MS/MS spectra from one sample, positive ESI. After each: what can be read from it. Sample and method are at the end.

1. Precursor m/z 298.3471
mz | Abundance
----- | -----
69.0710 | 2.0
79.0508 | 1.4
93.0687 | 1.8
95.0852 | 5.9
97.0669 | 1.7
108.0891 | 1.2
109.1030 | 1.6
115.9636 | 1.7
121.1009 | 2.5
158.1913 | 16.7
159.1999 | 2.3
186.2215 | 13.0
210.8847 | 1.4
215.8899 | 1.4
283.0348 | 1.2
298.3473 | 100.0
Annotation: Tentative composition C20H44N+. Likely class: Organonitrogen compounds. A better scan would help confirm this. Estimated probability 0.73. Observed at 5.4 min.

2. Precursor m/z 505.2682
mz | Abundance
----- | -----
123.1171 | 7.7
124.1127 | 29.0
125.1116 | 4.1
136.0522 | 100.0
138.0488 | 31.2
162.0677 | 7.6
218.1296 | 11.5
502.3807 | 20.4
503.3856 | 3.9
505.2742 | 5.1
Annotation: Small ions: 124.1127 C8H14N+, 123.1171 C9H15+. Observed at 6.5 min.

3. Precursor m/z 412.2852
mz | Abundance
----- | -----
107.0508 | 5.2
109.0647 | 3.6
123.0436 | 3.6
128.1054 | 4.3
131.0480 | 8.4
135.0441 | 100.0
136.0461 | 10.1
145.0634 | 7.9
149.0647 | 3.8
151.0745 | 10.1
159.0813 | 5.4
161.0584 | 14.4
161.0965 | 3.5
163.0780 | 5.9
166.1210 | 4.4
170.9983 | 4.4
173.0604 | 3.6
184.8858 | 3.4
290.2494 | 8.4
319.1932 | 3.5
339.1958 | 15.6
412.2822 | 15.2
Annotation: Ion formula C26H38NO3+; adduct and structure open. Likely class: Benzodioxoles. A better scan would help confirm this. Estimated probability 0.94. Observed at 6.6 min.

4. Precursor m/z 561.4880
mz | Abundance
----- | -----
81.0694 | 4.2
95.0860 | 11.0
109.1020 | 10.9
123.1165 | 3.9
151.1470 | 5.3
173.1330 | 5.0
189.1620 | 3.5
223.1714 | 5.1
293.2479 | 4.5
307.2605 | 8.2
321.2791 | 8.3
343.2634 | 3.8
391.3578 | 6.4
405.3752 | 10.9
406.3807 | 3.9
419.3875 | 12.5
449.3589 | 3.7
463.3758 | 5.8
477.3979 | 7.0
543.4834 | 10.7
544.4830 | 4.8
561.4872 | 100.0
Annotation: Main product ions: 419.3875 C28H51O2+, 391.3578 C26H47O2+, 321.2791 C21H37O2+, 173.1330 C13H17+, 109.1020 C8H13+, 95.0860 C7H11+. Tentative composition C36H65O4+. Observed at 6.8 min.

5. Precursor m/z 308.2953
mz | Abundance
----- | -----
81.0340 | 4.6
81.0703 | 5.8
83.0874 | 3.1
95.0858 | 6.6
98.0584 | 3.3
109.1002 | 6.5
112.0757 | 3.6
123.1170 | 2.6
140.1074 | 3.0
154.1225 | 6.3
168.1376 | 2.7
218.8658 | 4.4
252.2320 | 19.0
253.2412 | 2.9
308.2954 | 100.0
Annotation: Fragment formulas: 252.2320 C16H30NO+, 154.1225 C9H16NO+, 112.0757 C6H10NO+, 95.0858 C7H11+, 81.0703 C6H9+, 81.0340 C5H5O+. Likely the lipid FA 16:2 amide of isobutylamine (C20H37NO, [M+H]+). Estimated probability 0.80. Observed at 7.0 min.

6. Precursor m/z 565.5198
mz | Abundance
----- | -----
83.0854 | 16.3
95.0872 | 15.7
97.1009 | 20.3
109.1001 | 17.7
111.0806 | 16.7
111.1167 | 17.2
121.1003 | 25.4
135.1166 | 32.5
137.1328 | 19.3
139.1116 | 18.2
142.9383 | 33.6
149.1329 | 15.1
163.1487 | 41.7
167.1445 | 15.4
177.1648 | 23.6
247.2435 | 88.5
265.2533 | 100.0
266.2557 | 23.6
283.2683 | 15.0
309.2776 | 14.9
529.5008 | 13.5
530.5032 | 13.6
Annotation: Ion formula C36H69O4+; adduct and structure open. Likely class: Fatty Acyls. A better scan would help confirm this. Estimated probability 0.98. Observed at 7.1 min.

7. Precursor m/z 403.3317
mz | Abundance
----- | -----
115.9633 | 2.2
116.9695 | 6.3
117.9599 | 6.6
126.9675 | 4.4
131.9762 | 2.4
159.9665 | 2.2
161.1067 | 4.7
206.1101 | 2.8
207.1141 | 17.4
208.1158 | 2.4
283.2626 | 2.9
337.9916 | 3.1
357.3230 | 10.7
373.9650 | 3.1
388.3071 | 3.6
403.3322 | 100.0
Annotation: Tentative composition C25H43N2O2+. A better scan would help confirm this. Observed at 7.5 min.

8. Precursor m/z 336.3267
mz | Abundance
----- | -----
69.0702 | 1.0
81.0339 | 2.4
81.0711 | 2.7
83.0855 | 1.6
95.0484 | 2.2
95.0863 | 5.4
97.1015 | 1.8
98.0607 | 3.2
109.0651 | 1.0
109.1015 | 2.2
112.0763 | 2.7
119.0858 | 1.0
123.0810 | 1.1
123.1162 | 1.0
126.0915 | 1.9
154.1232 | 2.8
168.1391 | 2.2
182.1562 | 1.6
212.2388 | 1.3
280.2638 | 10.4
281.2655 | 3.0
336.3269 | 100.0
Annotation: Fragment formulas: 280.2638 C18H34NO+, 154.1232 C9H16NO+, 112.0763 C6H10NO+, 98.0607 C5H8NO+, 95.0863 C7H11+, 81.0339 C5H5O+. Likely the lipid FA 18:2 amide of isobutylamine (C22H41NO, [M+H]+). Estimated probability 0.89. Observed at 7.7 min.

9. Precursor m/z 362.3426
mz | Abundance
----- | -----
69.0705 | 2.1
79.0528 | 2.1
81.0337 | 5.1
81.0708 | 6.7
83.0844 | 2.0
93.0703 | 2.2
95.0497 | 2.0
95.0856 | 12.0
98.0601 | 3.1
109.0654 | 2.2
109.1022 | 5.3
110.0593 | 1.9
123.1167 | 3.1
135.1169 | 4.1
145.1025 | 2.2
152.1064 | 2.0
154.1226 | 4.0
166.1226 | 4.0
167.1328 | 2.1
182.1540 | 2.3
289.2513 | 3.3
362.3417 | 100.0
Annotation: Fragments: 135.1169 C10H15+, 95.0856 C7H11+, 81.0708 C6H9+, 81.0337 C5H5O+. Likely formula C24H43NO ([M+H]+, ion C24H44NO+). Estimated probability 0.93. Observed at 7.8 min.

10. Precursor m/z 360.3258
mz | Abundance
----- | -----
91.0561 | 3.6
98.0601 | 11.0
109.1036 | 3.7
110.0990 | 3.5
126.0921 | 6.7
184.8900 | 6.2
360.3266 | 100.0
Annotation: Fragments: 126.0921 C7H12NO+, 98.0601 C5H8NO+. Likely the lipid FA 20:3 amide of pyrrolidine (C24H41NO, [M+H]+). Estimated probability 0.72. Observed at 7.9 min.

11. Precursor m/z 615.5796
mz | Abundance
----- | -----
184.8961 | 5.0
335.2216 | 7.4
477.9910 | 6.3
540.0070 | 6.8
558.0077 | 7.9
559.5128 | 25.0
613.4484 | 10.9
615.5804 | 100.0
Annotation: Ion formula C38H76N2NaO2+; adduct and structure open. Another ion of the same compound would help confirm this. Observed at 8.1 min.

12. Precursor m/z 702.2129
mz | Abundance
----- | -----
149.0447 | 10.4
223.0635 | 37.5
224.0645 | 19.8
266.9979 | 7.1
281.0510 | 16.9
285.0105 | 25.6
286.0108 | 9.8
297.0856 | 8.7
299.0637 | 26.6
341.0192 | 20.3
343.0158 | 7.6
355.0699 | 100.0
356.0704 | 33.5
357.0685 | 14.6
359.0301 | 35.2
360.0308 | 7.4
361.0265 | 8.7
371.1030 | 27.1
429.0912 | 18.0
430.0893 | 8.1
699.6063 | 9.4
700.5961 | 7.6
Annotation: Small ions: 149.0447 C5H9O5+. Observed at 8.3 min.

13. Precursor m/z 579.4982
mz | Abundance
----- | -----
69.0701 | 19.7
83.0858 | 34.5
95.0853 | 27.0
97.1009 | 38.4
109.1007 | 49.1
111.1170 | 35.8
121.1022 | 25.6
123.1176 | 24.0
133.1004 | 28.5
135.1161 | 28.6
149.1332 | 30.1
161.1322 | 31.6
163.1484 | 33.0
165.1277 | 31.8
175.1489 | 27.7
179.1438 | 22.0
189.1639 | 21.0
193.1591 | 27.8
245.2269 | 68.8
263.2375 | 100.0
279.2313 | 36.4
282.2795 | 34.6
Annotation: Fragment formulas: 263.2375 C18H31O+, 245.2269 C18H29+, 109.1007 C8H13+. Tentative composition C36H67O5+. Estimated probability 0.52. Observed at 8.6 min.
Chance of each structure for C36H66O5 [M+H]+: CCCCCCC(O)CC=CCCCCCCCC(=O)OC(CC=CCCCCCCCC(=O)O)CCCCCC 16%; CCCCCCC(O)CC=CCCCCCCCC(=O)OC(=O)CCCCCCCC=CCC(O)CCCCCC 7%; CCCCCCC(CC=CCCCCCCCC(=O)O)OC(CC=CCCCCCCCC(=O)O)CCCCCC 5%; 10-[(Z)-10-hydroxyoctadec-12-enoyl]oxyoctadec-12-enoic acid, CCCCCC=CCC(O)CCCCCCCCC(=O)OC(CC=CCCCCC)CCCCCCCCC(=O)O 3%; other 69%

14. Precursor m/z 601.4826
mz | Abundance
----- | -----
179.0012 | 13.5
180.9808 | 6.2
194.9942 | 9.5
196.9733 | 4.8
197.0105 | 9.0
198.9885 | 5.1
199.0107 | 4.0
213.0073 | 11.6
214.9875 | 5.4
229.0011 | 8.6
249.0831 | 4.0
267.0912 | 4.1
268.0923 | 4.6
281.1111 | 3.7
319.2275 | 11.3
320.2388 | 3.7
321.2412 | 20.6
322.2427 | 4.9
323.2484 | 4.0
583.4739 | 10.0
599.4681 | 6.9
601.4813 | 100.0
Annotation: Tentative composition C36H66NaO5+. Another ion of the same compound would help confirm this. Observed at 8.7 min.

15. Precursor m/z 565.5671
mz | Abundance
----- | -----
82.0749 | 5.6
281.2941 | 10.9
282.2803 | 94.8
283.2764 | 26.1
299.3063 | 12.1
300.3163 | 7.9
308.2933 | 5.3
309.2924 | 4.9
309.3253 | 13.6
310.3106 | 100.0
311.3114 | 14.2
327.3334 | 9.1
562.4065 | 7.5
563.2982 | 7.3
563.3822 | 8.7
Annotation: Peaks explained: 310.3106 C20H40NO+, 299.3063 C18H39N2O+. [M+H]+ of C36H72N2O2; probably N-[2-(hexadecanoylamino)ethyl]octadecanamide, CCCCCCCCCCCCCCCCCC(=O)NCCNC(=O)CCCCCCCCCCCCCCC or a near isomer. Observed at 8.9 min.
